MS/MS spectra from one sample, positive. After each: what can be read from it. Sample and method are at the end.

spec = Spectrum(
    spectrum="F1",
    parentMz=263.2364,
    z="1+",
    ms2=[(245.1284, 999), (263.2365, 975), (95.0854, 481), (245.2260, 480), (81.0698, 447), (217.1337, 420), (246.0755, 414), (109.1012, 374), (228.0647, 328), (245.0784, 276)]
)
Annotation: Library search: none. Formula: undetermined. Losses from the precursor: H2O to 245.2260. By mass alone: 109.1012 C8H13+, 95.0854 C7H11+, 81.0698 C6H9+. Observed at 1.8 min.

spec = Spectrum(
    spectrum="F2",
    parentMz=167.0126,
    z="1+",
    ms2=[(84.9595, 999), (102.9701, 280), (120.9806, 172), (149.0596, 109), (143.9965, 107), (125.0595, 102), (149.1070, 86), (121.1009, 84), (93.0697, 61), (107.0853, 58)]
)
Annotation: Likely calcium adduct ion: CaC5H7N2O2+. This scan alone may not settle the call. Observed at 1.8 min.

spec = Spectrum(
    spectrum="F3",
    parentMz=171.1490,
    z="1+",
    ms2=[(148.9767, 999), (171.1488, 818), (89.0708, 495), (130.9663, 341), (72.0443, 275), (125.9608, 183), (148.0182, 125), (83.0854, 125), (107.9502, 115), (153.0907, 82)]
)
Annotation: Best ion formula, uncertain: C9H19N2O+. Observed at 1.9 min.

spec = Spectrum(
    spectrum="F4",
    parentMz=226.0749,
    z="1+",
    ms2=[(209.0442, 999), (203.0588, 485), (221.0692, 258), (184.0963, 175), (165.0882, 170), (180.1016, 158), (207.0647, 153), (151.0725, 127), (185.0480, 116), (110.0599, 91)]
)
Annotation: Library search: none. Formula: undetermined. By mass alone: 110.0599 C6H8NO+. Observed at 1.9 min.

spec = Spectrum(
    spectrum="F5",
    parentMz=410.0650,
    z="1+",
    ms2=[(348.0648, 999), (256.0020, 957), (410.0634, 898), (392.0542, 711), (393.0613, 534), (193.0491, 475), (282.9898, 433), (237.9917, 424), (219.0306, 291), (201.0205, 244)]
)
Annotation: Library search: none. Ranked ion formulas (unconfirmed): C16H16N3O8S+ (96% of fragment height). Losses from the precursor: H2O to 392.0542. Observed at 1.9 min.

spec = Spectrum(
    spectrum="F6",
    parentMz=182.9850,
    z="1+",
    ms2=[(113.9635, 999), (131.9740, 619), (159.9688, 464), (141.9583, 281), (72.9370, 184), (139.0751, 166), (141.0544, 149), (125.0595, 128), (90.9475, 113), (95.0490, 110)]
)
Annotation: Likely iron adduct ion: FeC5H7N2O2+. This scan alone may not settle the call. Observed at 1.9 min.

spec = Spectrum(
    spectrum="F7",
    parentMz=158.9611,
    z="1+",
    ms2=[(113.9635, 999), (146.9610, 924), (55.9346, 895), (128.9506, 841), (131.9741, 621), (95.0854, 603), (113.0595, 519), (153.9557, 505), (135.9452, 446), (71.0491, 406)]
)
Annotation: Likely iron adduct ion: FeC3H5NO3+. Observed at 1.9 min.

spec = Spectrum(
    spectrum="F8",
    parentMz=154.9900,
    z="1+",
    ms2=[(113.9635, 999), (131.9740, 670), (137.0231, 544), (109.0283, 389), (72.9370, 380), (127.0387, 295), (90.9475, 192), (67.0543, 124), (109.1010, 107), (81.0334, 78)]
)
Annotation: Likely iron adduct ion: FeC4H7N2O+. Observed at 1.9 min.

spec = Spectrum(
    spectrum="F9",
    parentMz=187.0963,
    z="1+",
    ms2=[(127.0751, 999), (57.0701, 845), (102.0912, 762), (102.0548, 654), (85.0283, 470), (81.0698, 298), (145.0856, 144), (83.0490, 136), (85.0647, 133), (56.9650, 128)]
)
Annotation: C9H15O4+; most likely C9H14O4 as [M+H]+. No structure assigned. Observed at 1.9 min.

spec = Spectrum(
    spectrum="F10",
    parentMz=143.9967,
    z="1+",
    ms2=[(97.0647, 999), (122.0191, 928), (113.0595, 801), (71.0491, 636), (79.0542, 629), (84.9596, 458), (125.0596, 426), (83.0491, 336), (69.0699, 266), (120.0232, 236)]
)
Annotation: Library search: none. Formula: undetermined. Observed at 1.9 min.

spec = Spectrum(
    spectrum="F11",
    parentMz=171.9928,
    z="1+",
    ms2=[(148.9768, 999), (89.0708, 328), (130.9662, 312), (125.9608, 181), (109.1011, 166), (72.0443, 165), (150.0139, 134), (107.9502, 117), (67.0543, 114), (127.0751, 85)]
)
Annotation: Reads as inorganic or metal-containing ion. Observed at 2.0 min.

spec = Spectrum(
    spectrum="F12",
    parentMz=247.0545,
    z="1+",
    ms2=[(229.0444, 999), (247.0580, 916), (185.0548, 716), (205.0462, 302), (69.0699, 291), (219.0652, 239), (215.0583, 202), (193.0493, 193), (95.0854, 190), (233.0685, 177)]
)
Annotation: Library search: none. Formula: undetermined. Losses from the precursor: H2O to 229.0444. Observed at 2.0 min.

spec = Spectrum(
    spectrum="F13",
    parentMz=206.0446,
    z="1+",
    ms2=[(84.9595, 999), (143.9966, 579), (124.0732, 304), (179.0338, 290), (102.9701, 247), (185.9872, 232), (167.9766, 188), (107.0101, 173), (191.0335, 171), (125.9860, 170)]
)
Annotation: Likely calcium adduct ion: CaC4H12N3O4+. Observed at 2.0 min.

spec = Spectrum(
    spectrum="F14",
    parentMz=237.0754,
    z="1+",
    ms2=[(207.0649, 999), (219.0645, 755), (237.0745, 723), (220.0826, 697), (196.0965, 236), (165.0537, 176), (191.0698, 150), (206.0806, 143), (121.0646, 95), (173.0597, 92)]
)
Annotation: C12H13O5+; most likely C12H12O5 as [M+H]+. No structure assigned. Observed at 2.0 min.

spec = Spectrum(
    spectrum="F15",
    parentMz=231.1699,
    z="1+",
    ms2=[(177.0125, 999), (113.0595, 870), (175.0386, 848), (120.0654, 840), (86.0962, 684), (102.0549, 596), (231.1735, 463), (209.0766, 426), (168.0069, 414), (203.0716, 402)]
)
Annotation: C11H23N2O3+; most likely C11H19NO3 as [M+NH4]+. No structure assigned. This scan alone may not settle the call. Observed at 2.0 min.

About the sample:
Species named by the depositors: Alternaria
MS platform: Q Exactive
Preparation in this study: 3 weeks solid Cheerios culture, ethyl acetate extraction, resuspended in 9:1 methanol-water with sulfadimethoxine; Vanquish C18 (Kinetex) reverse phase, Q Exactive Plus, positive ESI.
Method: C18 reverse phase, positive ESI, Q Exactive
Material: fungal culture extract
Extract: ethyl acetate
Time: 3 weeks
Title: Chemical and Genetic Fungal Diversity
Tags: LCMS, ALTERNARIA
Accession: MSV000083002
